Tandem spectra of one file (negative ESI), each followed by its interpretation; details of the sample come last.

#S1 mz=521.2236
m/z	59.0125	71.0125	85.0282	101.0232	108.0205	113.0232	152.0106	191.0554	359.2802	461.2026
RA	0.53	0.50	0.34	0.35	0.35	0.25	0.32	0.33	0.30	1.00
Losses from the precursor: C2H4O2 to 461.2026. Small ions: 108.0205 C4H2N3O-. CE 27.5.

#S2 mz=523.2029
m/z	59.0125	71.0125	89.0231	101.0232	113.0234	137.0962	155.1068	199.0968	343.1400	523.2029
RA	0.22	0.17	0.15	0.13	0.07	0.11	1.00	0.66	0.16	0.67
Losses from the precursor: C6H12O6 to 343.1400, C12H20O10 to 199.0968. CE 27.5.

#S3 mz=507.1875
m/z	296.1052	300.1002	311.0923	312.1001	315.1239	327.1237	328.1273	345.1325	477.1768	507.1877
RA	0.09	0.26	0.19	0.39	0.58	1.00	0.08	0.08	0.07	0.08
Tentatively Massonianoside D, COc1cc(C2Oc3c(O)cc(CCCO)cc3C2CO)ccc1OC1OC(CO)C(O)C(O)C1O or a related isomer (C25H32O11, [M-H]-). Likely class: 2-arylbenzofuran flavonoids. (p = 0.52). CE 27.5.
Peak formulas, by exact mass: 507.1877 = precursor | 477.1768 = C24H29O10- loss of CH2O | 327.1237 = C19H19O5- | 315.1239 = C18H19O5- | 312.1001 = C18H16O5-• | 311.0923 = C18H15O5- | 300.1002 = C17H16O5-•

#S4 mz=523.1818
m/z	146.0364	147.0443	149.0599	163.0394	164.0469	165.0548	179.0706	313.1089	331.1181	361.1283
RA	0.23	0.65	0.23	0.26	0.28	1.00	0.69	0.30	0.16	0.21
No annotation. CE 27.5.

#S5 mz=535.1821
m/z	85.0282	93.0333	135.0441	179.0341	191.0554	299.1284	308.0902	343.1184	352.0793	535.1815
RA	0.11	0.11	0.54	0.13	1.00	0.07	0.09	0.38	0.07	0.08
Ion formula probably C26H31O12-. CE 27.5.

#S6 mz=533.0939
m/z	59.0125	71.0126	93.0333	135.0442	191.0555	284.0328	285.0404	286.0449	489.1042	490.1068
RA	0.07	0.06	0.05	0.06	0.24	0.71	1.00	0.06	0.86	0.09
Losses from the precursor: CO2 to 489.1042. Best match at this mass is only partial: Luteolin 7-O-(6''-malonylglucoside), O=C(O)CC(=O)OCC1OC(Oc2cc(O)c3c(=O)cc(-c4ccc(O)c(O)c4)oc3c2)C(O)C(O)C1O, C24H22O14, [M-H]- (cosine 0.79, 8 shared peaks). CE 27.5.

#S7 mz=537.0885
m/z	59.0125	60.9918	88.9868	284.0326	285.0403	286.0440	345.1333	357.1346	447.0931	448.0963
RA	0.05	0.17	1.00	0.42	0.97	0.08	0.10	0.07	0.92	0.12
Ion formula probably C23H21O15-. (p = 0.83). CE 27.5.
Peak formulas, by exact mass: 447.0931 = C21H19O11- loss of C2H2O4 | 285.0403 = C15H9O6- | 284.0326 = C15H8O6-•

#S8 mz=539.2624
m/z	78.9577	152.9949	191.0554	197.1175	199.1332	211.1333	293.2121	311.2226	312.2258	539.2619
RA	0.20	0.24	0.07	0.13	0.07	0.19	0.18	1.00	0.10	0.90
Unassigned. CE 27.5.

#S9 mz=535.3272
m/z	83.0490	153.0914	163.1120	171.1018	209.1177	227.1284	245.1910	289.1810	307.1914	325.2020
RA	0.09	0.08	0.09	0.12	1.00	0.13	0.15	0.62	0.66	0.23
The ion is C30H47O8-. (p = 0.96). CE 27.5.
Peak formulas, by exact mass: 325.2020 = C18H29O5- | 307.1914 = C18H27O4- | 289.1810 = C18H25O3- | 245.1910 = C17H25O- | 227.1284 = C12H19O4-

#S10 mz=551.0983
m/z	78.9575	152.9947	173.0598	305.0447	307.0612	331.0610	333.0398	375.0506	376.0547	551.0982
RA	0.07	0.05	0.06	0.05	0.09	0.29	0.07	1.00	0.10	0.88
Tentatively Podocarpusflavone A, COc1ccc(-c2cc(=O)c3c(O)cc(O)c(-c4cc(-c5cc(=O)c6c(O)cc(O)cc6o5)ccc4O)c3o2)cc1 or a related isomer (C31H20O10, [M-H]-). Likely class: Flavonoids. (p = 0.52). CE 27.5.
Peak formulas, by exact mass: 551.0982 = precursor | 375.0506 = C21H11O7- | 331.0610 = C20H11O5- | 307.0612 = C18H11O5-
Candidates for C31H20O10 [M-H]-, with the chance of each: Podocarpusflavone A, COc1ccc(-c2cc(=O)c3c(O)cc(O)c(-c4cc(-c5cc(=O)c6c(O)cc(O)cc6o5)ccc4O)c3o2)cc1 0.40 | other 0.60

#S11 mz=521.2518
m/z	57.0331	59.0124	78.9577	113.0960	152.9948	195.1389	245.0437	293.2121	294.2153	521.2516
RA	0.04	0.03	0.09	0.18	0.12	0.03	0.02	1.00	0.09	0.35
Unassigned. CE 27.5.

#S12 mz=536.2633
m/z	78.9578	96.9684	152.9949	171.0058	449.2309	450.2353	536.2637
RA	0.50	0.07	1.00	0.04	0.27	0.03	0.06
The ion is C24H43NO10P-. CE 27.5.

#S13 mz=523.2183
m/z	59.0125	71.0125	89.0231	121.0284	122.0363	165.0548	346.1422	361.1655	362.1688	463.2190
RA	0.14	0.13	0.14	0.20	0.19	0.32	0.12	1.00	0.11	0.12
Losses from the precursor: C6H10O5 to 361.1655. Small ions: 122.0363 C5H4N3O-. CE 27.5.

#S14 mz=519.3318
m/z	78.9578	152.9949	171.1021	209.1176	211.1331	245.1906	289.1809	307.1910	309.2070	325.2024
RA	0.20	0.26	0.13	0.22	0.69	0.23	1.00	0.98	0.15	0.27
Ion formula probably C30H47O7-. CE 27.5.

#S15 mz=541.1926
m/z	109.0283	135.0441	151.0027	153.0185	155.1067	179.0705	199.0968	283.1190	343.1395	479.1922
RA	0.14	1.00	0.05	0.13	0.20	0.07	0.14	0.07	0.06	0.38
Ion formula probably C25H33O13-. This spectrum alone may not be enough to confirm it. CE 27.5.

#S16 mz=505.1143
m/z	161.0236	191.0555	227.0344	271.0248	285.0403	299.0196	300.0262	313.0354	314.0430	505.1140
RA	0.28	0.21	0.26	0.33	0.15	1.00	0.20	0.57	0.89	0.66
C27H21O10-; most likely C27H22O10 as [M-H]-. No structure assigned. (p = 0.82). CE 27.5.
Peak formulas, by exact mass: 505.1140 = precursor | 314.0430 = C16H10O7-• | 313.0354 = C16H9O7- | 285.0403 = C15H9O6-

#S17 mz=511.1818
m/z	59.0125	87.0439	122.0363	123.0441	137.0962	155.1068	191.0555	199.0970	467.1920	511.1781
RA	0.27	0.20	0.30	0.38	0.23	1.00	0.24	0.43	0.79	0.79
Small ions: 122.0363 C5H4N3O-. CE 27.5.

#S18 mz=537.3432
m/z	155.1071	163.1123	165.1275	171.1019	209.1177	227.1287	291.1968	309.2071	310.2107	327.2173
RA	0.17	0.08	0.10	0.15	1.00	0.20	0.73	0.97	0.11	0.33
Ion formula probably C30H49O8-. (p = 0.83). CE 27.5.
Peak formulas, by exact mass: 309.2071 = C18H29O4- | 291.1968 = C18H27O3- | 227.1287 = C12H19O4- | 163.1123 = C11H15O-

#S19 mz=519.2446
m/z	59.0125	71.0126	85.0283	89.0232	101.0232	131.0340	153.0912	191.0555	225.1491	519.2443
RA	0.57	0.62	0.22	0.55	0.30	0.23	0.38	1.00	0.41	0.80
Ion formula probably C24H39O12-. This spectrum alone may not be enough to confirm it. CE 27.5.

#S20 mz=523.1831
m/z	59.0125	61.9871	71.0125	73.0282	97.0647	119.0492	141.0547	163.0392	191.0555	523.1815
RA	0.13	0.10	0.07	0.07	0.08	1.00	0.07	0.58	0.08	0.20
Candidate ion formulas, none certain: C26H27N4O8- (85% of fragment height). CE 27.5.

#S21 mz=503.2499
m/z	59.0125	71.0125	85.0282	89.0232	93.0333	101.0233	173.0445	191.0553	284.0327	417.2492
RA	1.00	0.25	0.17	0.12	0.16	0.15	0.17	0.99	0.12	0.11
Ion formula probably C24H39O11-. This spectrum alone may not be enough to confirm it. CE 27.5.

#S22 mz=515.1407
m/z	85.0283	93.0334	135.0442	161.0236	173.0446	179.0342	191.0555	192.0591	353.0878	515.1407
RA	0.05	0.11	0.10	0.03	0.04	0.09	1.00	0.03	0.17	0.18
Ion formula probably C22H27O14-. This spectrum alone may not be enough to confirm it. CE 27.5.

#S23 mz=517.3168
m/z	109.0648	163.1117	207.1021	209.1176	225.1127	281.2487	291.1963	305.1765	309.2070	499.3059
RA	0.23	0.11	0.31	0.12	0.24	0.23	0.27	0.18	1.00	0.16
Ion formula probably C30H45O7-. (p = 0.86). CE 27.5.
Peak formulas, by exact mass: 309.2070 = C18H29O4- | 305.1765 = C18H25O4- | 291.1963 = C18H27O3- | 281.2487 = C18H33O2-

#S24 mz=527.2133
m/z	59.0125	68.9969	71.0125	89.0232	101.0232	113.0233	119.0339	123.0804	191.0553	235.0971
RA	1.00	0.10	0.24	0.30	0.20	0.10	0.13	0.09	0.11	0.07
The ion is C25H35O12-. CE 27.5.

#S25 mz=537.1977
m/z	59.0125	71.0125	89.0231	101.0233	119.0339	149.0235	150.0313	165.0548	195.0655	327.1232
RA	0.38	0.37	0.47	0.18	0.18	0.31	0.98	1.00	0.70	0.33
Small ions: 150.0313 C6H4N3O2-. CE 27.5.

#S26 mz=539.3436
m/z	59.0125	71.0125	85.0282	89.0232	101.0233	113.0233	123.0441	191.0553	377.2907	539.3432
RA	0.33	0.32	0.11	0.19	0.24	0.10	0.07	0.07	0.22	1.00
Losses from the precursor: C6H10O5 to 377.2907. CE 27.5.

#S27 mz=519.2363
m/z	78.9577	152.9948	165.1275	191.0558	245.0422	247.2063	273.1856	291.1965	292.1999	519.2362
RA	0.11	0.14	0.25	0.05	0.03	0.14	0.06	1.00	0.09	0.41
Ion formula probably C24H40O10P-. (p = 0.51). CE 27.5.
Peak formulas, by exact mass: 519.2362 = precursor | 291.1965 = C18H27O3- | 273.1856 = C18H25O2- | 247.2063 = C17H27O- | 191.0558 = C7H11O6-

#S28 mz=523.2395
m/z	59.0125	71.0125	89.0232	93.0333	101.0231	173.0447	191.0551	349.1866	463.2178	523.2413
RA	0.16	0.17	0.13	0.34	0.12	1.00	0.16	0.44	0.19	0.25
Ion formula probably C23H39O13-. This spectrum alone may not be enough to confirm it. CE 27.5.

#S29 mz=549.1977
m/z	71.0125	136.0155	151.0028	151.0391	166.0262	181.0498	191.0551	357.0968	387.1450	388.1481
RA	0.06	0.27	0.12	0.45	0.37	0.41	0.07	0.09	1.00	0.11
Ion formula probably C27H33O12-. This spectrum alone may not be enough to confirm it. CE 27.5.

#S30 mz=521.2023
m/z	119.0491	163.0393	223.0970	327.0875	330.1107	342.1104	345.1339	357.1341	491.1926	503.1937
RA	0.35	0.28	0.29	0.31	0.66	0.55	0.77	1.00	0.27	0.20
C26H33O11-; most likely C26H34O11 as [M-H]-. No structure assigned. CE 27.5.

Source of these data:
Organism listed for the study: Lonicera japonica
MS platform: Q Exactive
Title: Reference metabolome of Lonicera japonica, several tissues, redundant spectra removed
